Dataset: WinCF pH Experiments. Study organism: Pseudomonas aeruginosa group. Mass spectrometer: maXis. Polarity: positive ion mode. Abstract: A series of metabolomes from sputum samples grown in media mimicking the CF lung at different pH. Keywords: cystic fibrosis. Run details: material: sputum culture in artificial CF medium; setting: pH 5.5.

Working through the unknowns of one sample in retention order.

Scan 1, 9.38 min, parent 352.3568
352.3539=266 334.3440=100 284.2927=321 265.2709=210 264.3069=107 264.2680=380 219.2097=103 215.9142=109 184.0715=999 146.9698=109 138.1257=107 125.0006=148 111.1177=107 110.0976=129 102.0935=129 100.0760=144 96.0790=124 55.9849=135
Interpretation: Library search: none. Formula: undetermined. Losses from the precursor: C5H8 to 284.2927. Low-mass fragments fit 111.1177 C8H15+, 100.0760 C5H10NO+.

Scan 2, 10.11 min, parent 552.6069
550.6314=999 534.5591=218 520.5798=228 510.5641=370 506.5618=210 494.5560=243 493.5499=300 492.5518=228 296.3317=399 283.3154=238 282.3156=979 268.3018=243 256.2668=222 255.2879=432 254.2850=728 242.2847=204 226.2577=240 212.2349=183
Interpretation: Assigned ions: 492.5518 C34H70N+, 296.3317 C20H42N+, 282.3156 C19H40N+, 254.2850 C17H36N+. Ion formula probably C37H78NO+. Much of the strong signal is not assigned to this ion.

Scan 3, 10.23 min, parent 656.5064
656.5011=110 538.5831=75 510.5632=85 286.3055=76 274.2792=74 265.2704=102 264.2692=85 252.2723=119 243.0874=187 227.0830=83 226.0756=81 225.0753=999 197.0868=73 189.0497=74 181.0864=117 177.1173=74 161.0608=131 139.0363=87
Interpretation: Ion formula probably C37H70NO8+. A better scan would help confirm this.
